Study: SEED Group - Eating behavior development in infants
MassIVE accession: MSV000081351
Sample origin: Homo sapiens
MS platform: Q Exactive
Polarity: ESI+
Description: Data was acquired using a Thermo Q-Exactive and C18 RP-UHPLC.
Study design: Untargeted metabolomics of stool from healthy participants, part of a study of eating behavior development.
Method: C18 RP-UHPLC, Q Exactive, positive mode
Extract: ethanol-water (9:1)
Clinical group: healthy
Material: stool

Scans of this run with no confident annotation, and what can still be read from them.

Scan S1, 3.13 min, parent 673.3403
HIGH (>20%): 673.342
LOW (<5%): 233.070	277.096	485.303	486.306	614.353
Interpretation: Composition C28H58KO15+; not identified further. This ion alone may not settle the call.

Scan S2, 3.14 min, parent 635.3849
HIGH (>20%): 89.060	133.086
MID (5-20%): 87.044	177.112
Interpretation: Likely HO-PEG14-OH, OCCOCCOCCOCCOCCOCCOCCOCCOCCOCCOCCOCCOCCOCCO (C28H58O15, [M+H]+). Class: Organooxygen compounds. (p = 0.83).
Peaks:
177.112 C8H17O4+ (*CCOCCOCCOCCO)
89.060 C4H9O2+ (*CCOCCO)
87.044 C4H7O2+
Structure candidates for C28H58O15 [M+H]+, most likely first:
HO-PEG14-OH, OCCOCCOCCOCCOCCOCCOCCOCCOCCOCCOCCOCCOCCOCCO: 83%
other: 17%

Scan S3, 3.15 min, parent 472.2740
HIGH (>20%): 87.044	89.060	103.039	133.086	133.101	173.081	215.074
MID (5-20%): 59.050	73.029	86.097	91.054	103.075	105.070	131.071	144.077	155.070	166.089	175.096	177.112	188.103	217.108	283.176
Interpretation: Ion C20H42NO11+, likely [M+NH4]+ of C20H38O11; structure open. (p = 0.80).
Peaks:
283.176 C12H27O7+
217.108 C10H17O5+
177.112 C8H17O4+
175.096 C8H15O4+
173.081 C8H13O4+
155.070 C8H11O3+
131.071 C6H11O3+
105.070 C8H9+
103.075 C5H11O2+
103.039 C4H7O3+
91.054 C7H7+
89.060 C4H9O2+
87.044 C4H7O2+
73.029 C3H5O2+
59.050 C3H7O+
Structure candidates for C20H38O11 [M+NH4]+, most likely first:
O=C1COCCOCCOCCOCCOCCOCCOCCOCCOCCO1 (in silico): 15%
C=COCCOCCOCCOCCOCCOCCOCCOCCOCC(=O)O: 3%
other: 82%

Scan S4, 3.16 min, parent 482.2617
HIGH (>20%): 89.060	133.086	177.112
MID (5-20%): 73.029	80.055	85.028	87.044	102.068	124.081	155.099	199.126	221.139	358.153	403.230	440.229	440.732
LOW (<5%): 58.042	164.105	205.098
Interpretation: By mass alone: 89.060 C4H9O2+, 87.044 C4H7O2+, 85.028 C4H5O2+, 73.029 C3H5O2+. No formula scored well. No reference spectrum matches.

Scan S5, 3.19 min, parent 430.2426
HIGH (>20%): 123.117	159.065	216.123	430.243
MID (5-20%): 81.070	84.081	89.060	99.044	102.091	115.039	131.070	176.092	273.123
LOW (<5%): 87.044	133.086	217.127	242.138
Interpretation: Likely COC(=O)CCC(=O)OCCN1C(C)(C)CC(OC(=O)CCC(=O)OC)CC1(C)C (C21H35NO8, [M+H]+). (p = 0.77).
Peaks:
430.243 C21H36NO8+ precursor
242.138 C12H20NO4+
216.123 C10H18NO4+
176.092 C7H14NO4+
159.065 C7H11O4+ (*CCOC(=O)CCC(=O)OC)
131.070 C6H11O3+
123.117 C9H15+
115.039 C5H7O3+ (*C(=O)CCC(=O)OC)
102.091 C5H12NO+
99.044 C5H7O2+
89.060 C4H9O2+ (*CCC(=O)OC)
87.044 C4H7O2+ (*CCC(=O)OC)
84.081 C5H10N+ tetrahydropyridinium (piperidine type)
81.070 C6H9+
Structure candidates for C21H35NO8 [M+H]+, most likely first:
COC(=O)CCC(=O)OCCN1C(C)(C)CC(OC(=O)CCC(=O)OC)CC1(C)C: 77%
other: 23%

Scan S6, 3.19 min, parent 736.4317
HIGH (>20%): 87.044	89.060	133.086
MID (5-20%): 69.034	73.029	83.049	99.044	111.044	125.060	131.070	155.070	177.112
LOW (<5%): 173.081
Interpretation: Ion C32H66NO17+, likely [M+NH4]+ of C32H62O17; structure open. (p = 0.88).
Peaks:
177.112 C8H17O4+
173.081 C8H13O4+
155.070 C8H11O3+
131.070 C6H11O3+
125.060 C7H9O2+
111.044 C6H7O2+
99.044 C5H7O2+
89.060 C4H9O2+
87.044 C4H7O2+
83.049 C5H7O+
73.029 C3H5O2+
69.034 C4H5O+
Structure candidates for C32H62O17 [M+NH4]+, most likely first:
OCCOCCOCCOCCOCCOCCOCCOC1COC2C(OCCOCCOCCOCCOCCOCCO)COC12 (in silico): 12%
other: 88%

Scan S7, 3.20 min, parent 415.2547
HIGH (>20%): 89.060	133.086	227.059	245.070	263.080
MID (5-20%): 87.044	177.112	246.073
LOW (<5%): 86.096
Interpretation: Tentative composition C18H39O10+. Some main peaks are unassigned, so the spectrum may be mixed.

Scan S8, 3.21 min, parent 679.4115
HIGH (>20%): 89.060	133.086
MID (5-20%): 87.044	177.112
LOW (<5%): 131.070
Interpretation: Likely HO-PEG15-OH, OCCOCCOCCOCCOCCOCCOCCOCCOCCOCCOCCOCCOCCOCCOCCO (C30H62O16, [M+H]+). Class: Organooxygen compounds. (p = 0.86).
Peaks:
177.112 C8H17O4+ (*CCOCCOCCOCCO)
131.070 C6H11O3+
89.060 C4H9O2+ (*CCOCCO)
87.044 C4H7O2+
Structure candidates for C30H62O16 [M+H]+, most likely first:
HO-PEG15-OH, OCCOCCOCCOCCOCCOCCOCCOCCOCCOCCOCCOCCOCCOCCOCCO: 86%
other: 14%

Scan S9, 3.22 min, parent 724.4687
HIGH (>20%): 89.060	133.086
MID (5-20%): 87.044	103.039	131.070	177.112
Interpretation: Tentative composition C32H70NO16+. (p = 0.59).
Peaks:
177.112 C8H17O4+
131.070 C6H11O3+
103.039 C4H7O3+
89.060 C4H9O2+
87.044 C4H7O2+
Structure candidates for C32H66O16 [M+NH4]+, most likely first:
OCCOCCOCCOCCOCCOCCOCCOCCCCOCCOCCOCCOCCOCCOCCOCCO (in silico): 11%
CCOCCOCCOCCOCCOCCOCCOCCOCCOCCOCCOCCOCCOCCOCCOCCO: 4%
other: 85%

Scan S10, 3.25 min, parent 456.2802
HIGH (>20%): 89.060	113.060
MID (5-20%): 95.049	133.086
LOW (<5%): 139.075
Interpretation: Tentatively C=C(C)C(=O)OCCOCCOCCOCCOCCOCCOCCOCCO (C20H38O10, [M+NH4]+). (p = 0.64).
Peaks:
139.075 C8H11O2+
113.060 C6H9O2+
95.049 C6H7O+
89.060 C4H9O2+
Structure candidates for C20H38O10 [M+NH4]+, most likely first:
C=C(C)C(=O)OCCOCCOCCOCCOCCOCCOCCOCCO: 64%
C#COCCOCCOCCOCCOCCOCCOCCOCCOCCO: 4%
other: 32%

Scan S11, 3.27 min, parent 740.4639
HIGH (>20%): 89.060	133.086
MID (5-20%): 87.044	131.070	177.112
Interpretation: Likely HO-PEG16-OH, OCCOCCOCCOCCOCCOCCOCCOCCOCCOCCOCCOCCOCCOCCOCCOCCO (C32H66O17, [M+NH4]+). Class: Organooxygen compounds. (p = 0.84).
Peaks:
177.112 C8H17O4+ (*CCOCCOCCOCCO)
131.070 C6H11O3+
89.060 C4H9O2+ (*CCOCCO)
87.044 C4H7O2+
Structure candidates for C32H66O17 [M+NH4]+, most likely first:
HO-PEG16-OH, OCCOCCOCCOCCOCCOCCOCCOCCOCCOCCOCCOCCOCCOCCOCCOCCO: 84%
other: 16%

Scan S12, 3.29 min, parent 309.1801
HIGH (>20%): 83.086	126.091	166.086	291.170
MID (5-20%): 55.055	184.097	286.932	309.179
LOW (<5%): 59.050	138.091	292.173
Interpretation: Ion C16H25N2O4+, likely [M+H]+ of C16H24N2O4; structure open. This scan alone may not settle the call. (p = 0.73).
Peaks:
309.179 C16H25N2O4+ precursor
291.170 C16H23N2O3+ loss of H2O
184.097 C9H14NO3+
166.086 C9H12NO2+
138.091 C8H12NO+
126.091 C7H12NO+
83.086 C6H11+
59.050 C3H7O+
55.055 C4H7+

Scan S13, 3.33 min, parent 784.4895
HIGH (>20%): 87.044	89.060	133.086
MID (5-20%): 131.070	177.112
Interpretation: Likely HO-PEG17-OH, OCCOCCOCCOCCOCCOCCOCCOCCOCCOCCOCCOCCOCCOCCOCCOCCOCCO (C34H70O18, [M+NH4]+). (p = 0.87).
Peaks:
177.112 C8H17O4+ (*CCOCCOCCOCCO)
131.070 C6H11O3+
89.060 C4H9O2+ (*CCOCCO)
87.044 C4H7O2+
Structure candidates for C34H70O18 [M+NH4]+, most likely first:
HO-PEG17-OH, OCCOCCOCCOCCOCCOCCOCCOCCOCCOCCOCCOCCOCCOCCOCCOCCOCCO: 87%
other: 13%

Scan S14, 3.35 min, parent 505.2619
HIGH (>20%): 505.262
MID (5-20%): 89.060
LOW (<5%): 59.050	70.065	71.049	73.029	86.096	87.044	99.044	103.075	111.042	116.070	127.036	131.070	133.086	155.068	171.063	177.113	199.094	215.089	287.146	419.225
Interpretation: By mass alone: 116.070 C5H10NO2+, 103.075 C5H11O2+, 89.060 C4H9O2+, 87.044 C4H7O2+, 86.096 C5H12N+, 73.029 C3H5O2+, 71.049 C4H7O+, 70.065 C4H8N+, 59.050 C3H7O+. No formula scored well. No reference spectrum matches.

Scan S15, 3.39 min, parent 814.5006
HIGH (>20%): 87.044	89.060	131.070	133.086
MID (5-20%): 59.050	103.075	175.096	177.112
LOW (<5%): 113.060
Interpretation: Ion C35H76NO19+, likely [M+NH4]+ of C35H72O19; structure open. This scan alone may not settle the call. (p = 0.82).
Peaks:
177.112 C8H17O4+
175.096 C8H15O4+
131.070 C6H11O3+
113.060 C6H9O2+
103.075 C5H11O2+
89.060 C4H9O2+
87.044 C4H7O2+
59.050 C3H7O+
Structure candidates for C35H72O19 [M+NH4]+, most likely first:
OCCOCCOCCOCCOCCOCCOCCOCCOCCOCCOCCOCCOCCOCCOCCOCCOCC(O)CO (in silico): 6%
OCCOCCOCCOCCOCC(COCCOCCOCCO)(COCCOCCOCCOCCO)COCCOCCOCCOCCO: 4%
other: 90%

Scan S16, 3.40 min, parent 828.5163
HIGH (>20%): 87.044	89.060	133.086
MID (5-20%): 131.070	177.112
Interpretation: Likely OCCOCCOCCOCCOCCOCCOCCOCCOCCOCCOCCOCCOCCOCCOCCOCCOCCOCCO (C36H74O19, [M+NH4]+). (p = 0.70).
Peaks:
177.112 C8H17O4+ (*CCOCCOCCOCCO)
131.070 C6H11O3+
89.060 C4H9O2+ (*CCOCCO)
87.044 C4H7O2+
Structure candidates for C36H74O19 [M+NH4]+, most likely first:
OCCOCCOCCOCCOCCOCCOCCOCCOCCOCCOCCOCCOCCOCCOCCOCCOCCOCCO: 70%
other: 30%

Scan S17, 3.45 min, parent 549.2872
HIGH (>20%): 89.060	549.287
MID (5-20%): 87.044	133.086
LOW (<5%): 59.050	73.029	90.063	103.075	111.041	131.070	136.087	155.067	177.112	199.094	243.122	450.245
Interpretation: Tentative composition C24H46NaO12+. This ion alone may not settle the call. (p = 0.67).
Peaks:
549.287 C24H46NaO12+ precursor
243.122 C12H19O5+
199.094 C8H16NaO4+
177.112 C8H17O4+
155.067 C6H12NaO3+
131.070 C6H11O3+
111.041 C4H8NaO2+
103.075 C5H11O2+
89.060 C4H9O2+
87.044 C4H7O2+
73.029 C3H5O2+
59.050 C3H7O+

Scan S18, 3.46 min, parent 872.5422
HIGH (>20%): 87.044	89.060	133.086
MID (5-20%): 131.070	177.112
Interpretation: Likely OCCOCCOCCOCCOCCOCCOCCOCCOCCOCCOCCOCCOCCOCCOCCOCCOCCOCCOCCO (C38H78O20, [M+NH4]+). Class: Organooxygen compounds. (p = 0.73).
Peaks:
177.112 C8H17O4+ (*CCOCCOCCOCCO)
131.070 C6H11O3+
89.060 C4H9O2+ (*CCOCCO)
87.044 C4H7O2+
Structure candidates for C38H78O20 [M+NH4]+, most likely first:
OCCOCCOCCOCCOCCOCCOCCOCCOCCOCCOCCOCCOCCOCCOCCOCCOCCOCCOCCO: 73%
other: 27%

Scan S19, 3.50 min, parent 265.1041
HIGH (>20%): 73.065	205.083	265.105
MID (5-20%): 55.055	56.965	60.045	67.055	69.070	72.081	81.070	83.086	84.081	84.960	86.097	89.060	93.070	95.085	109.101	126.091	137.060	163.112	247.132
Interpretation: Neutral losses: C2H4O2 to 205.083. By mass alone: 109.101 C8H13+, 95.085 C7H11+, 93.070 C7H9+, 89.060 C4H9O2+, 83.086 C6H11+, 81.070 C6H9+, 73.065 C4H9O+, 72.081 C4H10N+, 69.070 C5H9+, 67.055 C5H7+, 60.045 C2H6NO+, 55.055 C4H7+. No formula scored well. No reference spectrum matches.

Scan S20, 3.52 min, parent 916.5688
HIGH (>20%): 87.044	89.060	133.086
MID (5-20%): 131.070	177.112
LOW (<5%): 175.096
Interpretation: Likely OCCOCCOCCOCCOCCOCCOCCOCCOCCOCCOCCOCCOCCOCCOCCOCCOCCOCCOCCOCCO (C40H82O21, [M+NH4]+). (p = 0.77).
Peaks:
177.112 C8H17O4+ (*CCOCCOCCOCCO)
175.096 C8H15O4+
131.070 C6H11O3+
89.060 C4H9O2+ (*CCOCCO)
87.044 C4H7O2+
Structure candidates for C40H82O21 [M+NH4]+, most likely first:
OCCOCCOCCOCCOCCOCCOCCOCCOCCOCCOCCOCCOCCOCCOCCOCCOCCOCCOCCOCCO: 77%
other: 23%

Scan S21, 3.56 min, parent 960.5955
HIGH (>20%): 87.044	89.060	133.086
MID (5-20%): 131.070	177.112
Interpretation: Likely OCCOCCOCCOCCOCCOCCOCCOCCOCCOCCOCCOCCOCCOCCOCCOCCOCCOCCOCCOCCOCCO (C42H86O22, [M+NH4]+). Class: Organooxygen compounds. (p = 0.77).
Peaks:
177.112 C8H17O4+ (*CCOCCOCCOCCO)
131.070 C6H11O3+
89.060 C4H9O2+ (*CCOCCO)
87.044 C4H7O2+
Structure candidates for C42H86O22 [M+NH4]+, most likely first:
OCCOCCOCCOCCOCCOCCOCCOCCOCCOCCOCCOCCOCCOCCOCCOCCOCCOCCOCCOCCOCCO: 77%
other: 23%

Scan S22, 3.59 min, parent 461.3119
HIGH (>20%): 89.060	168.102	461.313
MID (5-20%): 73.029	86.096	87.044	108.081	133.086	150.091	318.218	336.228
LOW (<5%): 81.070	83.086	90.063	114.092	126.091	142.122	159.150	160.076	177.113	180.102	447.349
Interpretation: By mass alone: 159.150 C8H19N2O+, 150.091 C9H12NO+, 114.092 C6H12NO+, 108.081 C7H10N+, 89.060 C4H9O2+, 87.044 C4H7O2+, 86.096 C5H12N+, 83.086 C6H11+, 81.070 C6H9+, 73.029 C3H5O2+. No formula scored well. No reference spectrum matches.
